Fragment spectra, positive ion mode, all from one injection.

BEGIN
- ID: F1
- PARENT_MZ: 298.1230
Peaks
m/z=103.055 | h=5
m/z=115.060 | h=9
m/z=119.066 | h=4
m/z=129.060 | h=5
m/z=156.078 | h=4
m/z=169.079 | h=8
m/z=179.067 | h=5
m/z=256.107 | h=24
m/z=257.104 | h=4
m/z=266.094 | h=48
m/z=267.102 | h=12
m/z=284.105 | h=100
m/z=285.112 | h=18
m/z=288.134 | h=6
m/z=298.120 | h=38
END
Mass differences fit CH4O to 266.094. Formula candidates: C13H20N3O3S+ 0.23. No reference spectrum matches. Retention time: 13.2 min.

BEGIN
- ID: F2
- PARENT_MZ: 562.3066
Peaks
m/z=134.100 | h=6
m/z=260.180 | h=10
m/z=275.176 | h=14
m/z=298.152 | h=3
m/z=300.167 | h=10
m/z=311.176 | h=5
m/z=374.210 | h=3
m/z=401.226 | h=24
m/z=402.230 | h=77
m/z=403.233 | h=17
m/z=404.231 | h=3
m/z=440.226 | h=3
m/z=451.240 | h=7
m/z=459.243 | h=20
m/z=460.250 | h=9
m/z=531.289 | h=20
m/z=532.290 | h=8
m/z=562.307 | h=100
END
Formula candidates: C27H48NO9S+ 0.18. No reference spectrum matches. Retention time: 13.2 min.

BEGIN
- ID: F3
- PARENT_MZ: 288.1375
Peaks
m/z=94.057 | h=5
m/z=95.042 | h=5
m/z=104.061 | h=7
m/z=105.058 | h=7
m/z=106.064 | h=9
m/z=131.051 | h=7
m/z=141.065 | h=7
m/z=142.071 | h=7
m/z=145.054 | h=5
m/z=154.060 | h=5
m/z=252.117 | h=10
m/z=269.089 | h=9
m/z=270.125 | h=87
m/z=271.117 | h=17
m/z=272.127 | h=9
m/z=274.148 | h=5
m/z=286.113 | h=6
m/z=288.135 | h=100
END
Mass differences fit H2O to 270.125, 2 H2O to 252.117. Formula candidates: C12H22N3O3S+ 0.14. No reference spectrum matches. Retention time: 13.2 min.

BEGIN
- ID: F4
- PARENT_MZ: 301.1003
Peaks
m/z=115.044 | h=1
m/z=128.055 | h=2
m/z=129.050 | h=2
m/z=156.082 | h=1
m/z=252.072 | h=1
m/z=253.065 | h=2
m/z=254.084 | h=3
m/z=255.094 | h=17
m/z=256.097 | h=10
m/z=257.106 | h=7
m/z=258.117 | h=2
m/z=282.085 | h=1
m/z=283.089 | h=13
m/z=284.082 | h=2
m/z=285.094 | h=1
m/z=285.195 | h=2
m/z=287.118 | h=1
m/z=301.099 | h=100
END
Ion formula probably C16H14FN2O3+. Likely class: Indoles and derivatives. Retention time: 13.2 min.
Structure candidates for C16H13FN2O3 [M+H]+, most likely first: Cc1[nH]c(C=C2C(=O)Nc3ccc(F)cc32)c(C)c1C(=O)O 0.38 | none of these 0.62
Peak formulas, by exact mass: 254.084 C15H12NO3+ (CH2FN lost) | 255.094 C15H12FN2O+ (CH2O2 lost) | 256.097 C15H14NO3+ (CFN lost) | 257.106 C15H14FN2O+ (CO2 lost) | 283.089 C16H12FN2O2+ (H2O lost) | 301.099 C16H14FN2O3+ (precursor)

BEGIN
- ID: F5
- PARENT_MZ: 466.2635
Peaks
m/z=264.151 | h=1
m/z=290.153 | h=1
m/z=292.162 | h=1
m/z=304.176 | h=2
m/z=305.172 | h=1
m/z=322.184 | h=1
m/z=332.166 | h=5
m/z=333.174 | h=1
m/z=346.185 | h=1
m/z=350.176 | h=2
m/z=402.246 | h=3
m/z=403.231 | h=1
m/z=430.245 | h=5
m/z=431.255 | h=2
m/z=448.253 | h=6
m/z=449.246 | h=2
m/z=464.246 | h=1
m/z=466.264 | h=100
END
Mass differences fit H2O to 448.253, 2 H2O to 430.245, CH2O2 + H2O to 402.246. No confident formula. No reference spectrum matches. Retention time: 13.4 min.

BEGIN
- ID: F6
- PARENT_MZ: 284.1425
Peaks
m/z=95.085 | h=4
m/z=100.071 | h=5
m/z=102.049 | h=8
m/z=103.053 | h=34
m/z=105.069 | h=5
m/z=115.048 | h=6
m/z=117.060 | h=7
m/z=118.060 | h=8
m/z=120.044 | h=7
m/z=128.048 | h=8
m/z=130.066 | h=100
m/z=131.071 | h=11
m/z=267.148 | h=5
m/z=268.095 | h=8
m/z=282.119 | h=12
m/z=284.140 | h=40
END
C16H18N3O2+; most likely C16H17N3O2 as [M+H]+. No structure assigned. Retention time: 13.7 min.
Peak formulas, by exact mass: 95.085 C7H11+ (C9H7N3O2 lost) | 103.053 C8H7+ (C8H11N3O2 lost) | 105.069 C8H9+ (C8H9N3O2 lost) | 118.060 C3H8N3O2+ (C13H10 lost) | 120.044 C7H6NO+ (C9H12N2O lost) | 128.048 C9H6N+ (C7H12N2O2 lost) | 130.066 C9H8N+ (C7H10N2O2 lost) | 284.140 C16H18N3O2+ (precursor)

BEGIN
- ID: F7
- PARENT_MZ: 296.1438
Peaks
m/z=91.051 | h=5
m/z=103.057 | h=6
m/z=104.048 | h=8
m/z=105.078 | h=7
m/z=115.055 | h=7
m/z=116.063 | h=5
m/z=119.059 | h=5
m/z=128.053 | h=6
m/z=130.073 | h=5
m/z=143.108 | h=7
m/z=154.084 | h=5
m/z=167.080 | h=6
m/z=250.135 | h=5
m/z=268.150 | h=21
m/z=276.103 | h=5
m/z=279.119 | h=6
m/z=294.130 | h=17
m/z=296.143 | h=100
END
Mass differences fit CO to 268.150, CH2O2 to 250.135. Formula candidates: C14H22N3O2S+ 0.82. The first would be C14H21N3O2S as [M+H]+. If C14H22N3O2S+: fragments: 279.119 C14H19N2O2S+, 268.150 C13H22N3OS+, 250.135 C13H20N3S+, 167.080 C8H11N2O2+, 143.108 C8H15O2+, 128.053 C6H10NS+, 119.059 C7H7N2+, 115.055 C9H7+, 104.048 C7H6N+, 103.057 C5H11S+, 91.051 C2H7N2O2+. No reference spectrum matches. Retention time: 13.7 min.

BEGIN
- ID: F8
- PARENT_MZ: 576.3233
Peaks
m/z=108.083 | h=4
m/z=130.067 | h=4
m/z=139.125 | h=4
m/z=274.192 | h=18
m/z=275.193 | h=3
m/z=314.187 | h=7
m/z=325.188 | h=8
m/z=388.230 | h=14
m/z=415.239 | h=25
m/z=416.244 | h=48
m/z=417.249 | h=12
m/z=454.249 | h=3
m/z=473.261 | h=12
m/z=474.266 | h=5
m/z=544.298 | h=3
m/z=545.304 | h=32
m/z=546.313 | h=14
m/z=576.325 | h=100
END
Mass differences fit CH2O to 546.313. Small ions: 139.125 C8H15N2+. No confident formula. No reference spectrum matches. Retention time: 13.8 min.

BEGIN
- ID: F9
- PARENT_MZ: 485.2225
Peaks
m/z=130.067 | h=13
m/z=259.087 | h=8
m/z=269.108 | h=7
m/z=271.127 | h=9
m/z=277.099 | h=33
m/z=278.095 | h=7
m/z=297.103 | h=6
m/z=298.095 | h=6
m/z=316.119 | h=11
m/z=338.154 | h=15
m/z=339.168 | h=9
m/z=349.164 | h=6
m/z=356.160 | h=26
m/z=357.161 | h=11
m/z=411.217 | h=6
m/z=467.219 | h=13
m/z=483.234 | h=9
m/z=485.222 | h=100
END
Mass differences fit C2H2O3 to 411.217. Formula candidates: C25H33N4O4S+ 0.24; C21H33N4O9+ 0.09. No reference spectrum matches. Retention time: 13.8 min.

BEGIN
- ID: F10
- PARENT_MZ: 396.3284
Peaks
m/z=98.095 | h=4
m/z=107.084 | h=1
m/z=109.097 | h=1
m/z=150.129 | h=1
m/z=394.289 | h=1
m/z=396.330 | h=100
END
Ion formula probably C27H42NO+. This ion alone may not settle the call. Retention time: 13.9 min.
Peak formulas, by exact mass: 98.095 C6H12N+ | 107.084 C8H11+ | 150.129 C10H16N+ | 396.330 C27H42NO+ (precursor)

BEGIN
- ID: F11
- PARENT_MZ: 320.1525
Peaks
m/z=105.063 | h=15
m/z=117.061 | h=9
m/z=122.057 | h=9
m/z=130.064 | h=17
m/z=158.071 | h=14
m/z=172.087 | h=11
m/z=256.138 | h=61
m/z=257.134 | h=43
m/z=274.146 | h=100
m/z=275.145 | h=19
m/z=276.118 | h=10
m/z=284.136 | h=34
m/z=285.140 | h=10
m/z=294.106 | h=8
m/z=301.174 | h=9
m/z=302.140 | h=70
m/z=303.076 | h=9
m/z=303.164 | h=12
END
Mass differences fit H2O to 302.140, CH2O2 to 274.146, CH2O2 + H2O to 256.138. No confident formula. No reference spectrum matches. Retention time: 13.9 min.

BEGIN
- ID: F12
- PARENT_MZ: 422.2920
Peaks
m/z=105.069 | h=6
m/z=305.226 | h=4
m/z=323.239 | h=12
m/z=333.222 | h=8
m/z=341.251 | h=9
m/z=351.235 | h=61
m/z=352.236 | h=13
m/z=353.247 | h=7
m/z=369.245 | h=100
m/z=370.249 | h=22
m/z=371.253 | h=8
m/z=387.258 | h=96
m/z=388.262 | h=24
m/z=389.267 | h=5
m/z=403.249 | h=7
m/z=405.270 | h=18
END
Tentatively 3a-7,12-diketo-cholanic-acid, CC(CCC(=O)O)C1CCC2C3C(=O)CC4CC(O)CCC4(C)C3CC(=O)C12C or a related isomer (C24H36O5, [M+NH4]+). Likely class: Steroids and steroid derivatives. Retention time: 14.0 min.
Structure candidates for C24H36O5 [M+NH4]+, most likely first: 3a-7,12-diketo-cholanic-acid, CC(CCC(=O)O)C1CCC2C3C(=O)CC4CC(O)CCC4(C)C3CC(=O)C12C 0.33 | 3alpha-Hydroxy-1,7-dioxo-5beta-cholan-24-oic Acid, CC(CCC(=O)O)C1CCC2C3C(=O)CC4CC(O)CC(=O)C4(C)C3CCC12C 0.05 | CC(CCC(=O)O)C1CCC2C3CC(=O)C4CC(=O)CCC4(C)C3CC(O)C12C 0.03 | none of these 0.59
Peak formulas, by exact mass: 105.069 C8H9+ | 305.226 C23H29+ (CH11NO5 lost) | 323.239 C23H31O+ (CH9NO4 lost) | 333.222 C24H29O+ (H11NO4 lost) | 341.251 C23H33O2+ (CH7NO3 lost) | 351.235 C24H31O2+ (H9NO3 lost) | 369.245 C24H33O3+ (2 H2O + NH3 lost) | 387.258 C24H35O4+ (H2O + NH3 lost)

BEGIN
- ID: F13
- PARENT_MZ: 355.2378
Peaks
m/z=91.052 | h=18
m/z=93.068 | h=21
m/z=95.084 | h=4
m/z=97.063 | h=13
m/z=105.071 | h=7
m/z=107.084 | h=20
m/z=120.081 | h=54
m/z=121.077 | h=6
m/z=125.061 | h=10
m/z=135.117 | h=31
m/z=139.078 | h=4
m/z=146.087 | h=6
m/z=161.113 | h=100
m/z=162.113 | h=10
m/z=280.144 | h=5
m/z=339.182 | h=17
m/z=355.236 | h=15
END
Ion formula probably C22H31N2O2+. This spectrum alone may not be enough to confirm it. Retention time: 14.0 min.
Peak formulas, by exact mass: 91.052 C2H7N2O2+ | 95.084 C7H11+ | 97.063 C6H9O+ | 105.071 C8H9+ | 107.084 C8H11+ | 120.081 C8H10N+ | 121.077 C7H9N2+ | 125.061 C7H9O2+ | 135.117 C10H15+ | 355.236 C22H31N2O2+ (precursor)

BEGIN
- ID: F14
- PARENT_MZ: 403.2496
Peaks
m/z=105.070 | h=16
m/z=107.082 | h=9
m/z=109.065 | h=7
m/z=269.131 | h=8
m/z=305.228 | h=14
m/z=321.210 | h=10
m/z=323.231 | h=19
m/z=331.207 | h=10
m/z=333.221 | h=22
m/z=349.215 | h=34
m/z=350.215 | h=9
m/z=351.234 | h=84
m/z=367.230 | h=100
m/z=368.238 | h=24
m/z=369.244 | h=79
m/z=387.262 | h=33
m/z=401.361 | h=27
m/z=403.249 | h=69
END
C24H35O5+; most likely C24H34O5 as [M+H]+. No structure assigned. Retention time: 14.1 min.

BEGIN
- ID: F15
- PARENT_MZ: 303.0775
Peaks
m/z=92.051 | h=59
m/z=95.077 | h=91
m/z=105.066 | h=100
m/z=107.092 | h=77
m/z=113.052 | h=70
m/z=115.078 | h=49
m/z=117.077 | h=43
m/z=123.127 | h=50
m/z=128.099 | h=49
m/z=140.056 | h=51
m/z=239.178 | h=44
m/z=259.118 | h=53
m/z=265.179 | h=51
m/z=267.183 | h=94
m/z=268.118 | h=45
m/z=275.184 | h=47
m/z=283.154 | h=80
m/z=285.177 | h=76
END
No confident formula. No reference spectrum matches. Retention time: 14.1 min.

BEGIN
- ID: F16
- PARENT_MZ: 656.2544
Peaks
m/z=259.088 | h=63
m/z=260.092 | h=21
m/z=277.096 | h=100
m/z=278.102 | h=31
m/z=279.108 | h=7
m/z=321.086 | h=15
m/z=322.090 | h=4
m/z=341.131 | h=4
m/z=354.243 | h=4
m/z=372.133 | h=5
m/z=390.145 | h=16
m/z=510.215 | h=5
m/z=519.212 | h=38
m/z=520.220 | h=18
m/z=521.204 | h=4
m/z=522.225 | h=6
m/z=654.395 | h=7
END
Formula candidates: C25H42N3O17+ 0.17; C37H38NO10+ 0.08. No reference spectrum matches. Retention time: 14.2 min.

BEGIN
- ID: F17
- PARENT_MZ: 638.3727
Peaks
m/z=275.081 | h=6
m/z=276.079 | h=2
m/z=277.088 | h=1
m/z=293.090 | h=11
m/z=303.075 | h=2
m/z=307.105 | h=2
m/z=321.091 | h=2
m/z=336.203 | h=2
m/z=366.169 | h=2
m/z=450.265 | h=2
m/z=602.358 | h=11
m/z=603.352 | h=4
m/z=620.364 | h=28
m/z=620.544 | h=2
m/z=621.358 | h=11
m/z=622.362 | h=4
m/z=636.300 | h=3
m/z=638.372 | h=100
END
Mass differences fit H2O to 620.364. Formula candidates: C30H57NO11P+ 0.51. The first would be C30H56NO11P as [M+H]+. If C30H57NO11P+: peaks explained: 620.364 C30H55NO10P+, 450.265 C21H41NO7P+, 366.169 C15H29NO7P+, 336.203 C15H30NO7+, 275.081 C15H16O3P+. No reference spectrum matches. Retention time: 14.2 min.

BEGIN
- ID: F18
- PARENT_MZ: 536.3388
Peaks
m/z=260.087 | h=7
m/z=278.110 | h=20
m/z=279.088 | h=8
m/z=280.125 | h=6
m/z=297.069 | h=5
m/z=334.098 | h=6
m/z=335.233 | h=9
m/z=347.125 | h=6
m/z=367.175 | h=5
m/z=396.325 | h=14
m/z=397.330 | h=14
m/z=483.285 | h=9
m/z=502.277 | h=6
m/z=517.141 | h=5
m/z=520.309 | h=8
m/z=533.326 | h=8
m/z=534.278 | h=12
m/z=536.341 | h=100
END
Formula candidates: C26H51NO8P+ 0.17. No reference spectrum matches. Retention time: 14.3 min.

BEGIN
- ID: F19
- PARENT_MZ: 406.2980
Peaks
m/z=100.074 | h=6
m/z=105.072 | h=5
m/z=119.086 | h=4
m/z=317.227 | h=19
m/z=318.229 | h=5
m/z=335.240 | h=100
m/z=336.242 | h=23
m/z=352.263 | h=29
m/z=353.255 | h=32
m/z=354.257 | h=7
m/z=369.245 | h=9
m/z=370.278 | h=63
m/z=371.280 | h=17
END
Ion formula probably C24H40NO4+. Retention time: 14.3 min.
Structure candidates for C24H39NO4 [M+H]+, most likely first: CC(CCC(N)=O)C1CCC2C3C(=O)CC4CC(O)CCC4(C)C3CC(O)C12C (in silico) 0.18 | none of these 0.82
Peak formulas, by exact mass: 105.072 C8H9+ | 119.086 C9H11+ | 317.227 C24H29+ (H11NO4 lost) | 335.240 C24H31O+ (H9NO3 lost) | 352.263 C24H34NO+ (3 H2O lost) | 370.278 C24H36NO2+ (2 H2O lost)

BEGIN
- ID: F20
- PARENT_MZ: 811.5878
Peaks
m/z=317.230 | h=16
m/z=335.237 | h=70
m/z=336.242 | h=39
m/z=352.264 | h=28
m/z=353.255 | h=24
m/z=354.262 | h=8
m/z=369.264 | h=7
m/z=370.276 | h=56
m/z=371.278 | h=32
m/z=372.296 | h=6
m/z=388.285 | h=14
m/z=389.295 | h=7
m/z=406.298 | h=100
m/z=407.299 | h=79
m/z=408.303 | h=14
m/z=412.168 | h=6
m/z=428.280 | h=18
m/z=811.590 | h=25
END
Ion formula probably C48H79N2O8+. Retention time: 14.3 min.
Peak formulas, by exact mass: 352.264 C24H34NO+ | 353.255 C17H37O7+ | 354.262 C20H36NO4+ | 370.276 C24H36NO2+ | 371.278 C21H39O5+ | 388.285 C24H38NO3+ | 406.298 C24H40NO4+ | 428.280 C26H38NO4+ | 811.590 C48H79N2O8+ (precursor)

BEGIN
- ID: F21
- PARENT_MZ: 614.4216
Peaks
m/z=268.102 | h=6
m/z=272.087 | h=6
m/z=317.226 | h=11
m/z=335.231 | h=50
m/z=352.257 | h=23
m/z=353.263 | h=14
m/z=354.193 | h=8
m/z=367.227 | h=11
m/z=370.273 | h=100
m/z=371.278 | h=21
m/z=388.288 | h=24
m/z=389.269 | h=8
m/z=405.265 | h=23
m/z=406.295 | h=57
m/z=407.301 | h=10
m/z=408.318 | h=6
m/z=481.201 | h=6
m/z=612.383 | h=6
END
Formula candidates: C33H61NO7P+ 0.19. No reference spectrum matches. Retention time: 14.3 min.

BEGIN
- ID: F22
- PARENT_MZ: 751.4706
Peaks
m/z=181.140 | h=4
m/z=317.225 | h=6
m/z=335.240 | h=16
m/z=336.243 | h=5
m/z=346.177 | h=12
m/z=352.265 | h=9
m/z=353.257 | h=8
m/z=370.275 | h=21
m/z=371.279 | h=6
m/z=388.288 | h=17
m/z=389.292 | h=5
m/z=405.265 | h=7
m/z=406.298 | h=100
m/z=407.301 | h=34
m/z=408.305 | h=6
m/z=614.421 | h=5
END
No confident formula. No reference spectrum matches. Retention time: 14.3 min.

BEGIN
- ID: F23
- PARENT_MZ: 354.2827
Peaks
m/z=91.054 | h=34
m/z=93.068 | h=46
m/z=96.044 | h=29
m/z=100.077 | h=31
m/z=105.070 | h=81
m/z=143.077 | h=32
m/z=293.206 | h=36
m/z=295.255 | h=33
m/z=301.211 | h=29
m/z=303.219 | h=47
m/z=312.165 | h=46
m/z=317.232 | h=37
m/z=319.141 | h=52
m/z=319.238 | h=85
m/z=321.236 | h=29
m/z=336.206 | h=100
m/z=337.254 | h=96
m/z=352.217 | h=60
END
Ion formula probably C24H36NO+. This scan alone may not settle the call. Retention time: 14.5 min.

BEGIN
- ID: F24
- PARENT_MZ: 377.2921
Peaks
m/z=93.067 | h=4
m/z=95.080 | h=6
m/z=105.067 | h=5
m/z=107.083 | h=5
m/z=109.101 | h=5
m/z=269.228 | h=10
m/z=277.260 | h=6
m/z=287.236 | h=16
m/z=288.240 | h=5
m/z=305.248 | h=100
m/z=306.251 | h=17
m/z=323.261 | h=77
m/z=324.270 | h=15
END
Ion formula probably C20H41O6+. Retention time: 14.6 min.
Peak formulas, by exact mass: 109.101 C8H13+ | 287.236 C20H31O+ (H10O5 lost) | 305.248 C20H33O2+ (H8O4 lost) | 323.261 C20H35O3+ (3 H2O lost)

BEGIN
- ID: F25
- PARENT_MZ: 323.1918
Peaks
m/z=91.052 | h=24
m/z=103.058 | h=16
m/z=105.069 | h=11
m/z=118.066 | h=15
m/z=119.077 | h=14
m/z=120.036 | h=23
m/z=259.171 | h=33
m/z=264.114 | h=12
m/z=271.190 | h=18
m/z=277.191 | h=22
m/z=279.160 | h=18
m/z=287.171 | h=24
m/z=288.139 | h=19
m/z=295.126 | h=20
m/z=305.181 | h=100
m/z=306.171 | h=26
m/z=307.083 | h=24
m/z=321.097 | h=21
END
Mass differences fit H2O to 305.181, 2 H2O to 287.171. No confident formula. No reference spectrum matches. Retention time: 14.6 min.

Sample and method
Organism or sample type: Micromonospora aurantiaca
Mass spectrometer: micrOTOF-Q II
Preparation in this study: Cultivation in A1 liquid medium, ethyl acetate extraction, LC-MS on micrOTOF-Q II.
Study design: Marine bacterial isolates were grown in A1 liquid medium and extracted with ethyl acetate for molecular networking. The runs cover different isolates plus a medium control.
Medium: A1 liquid medium
Material: culture extract
Extract: ethyl acetate
Data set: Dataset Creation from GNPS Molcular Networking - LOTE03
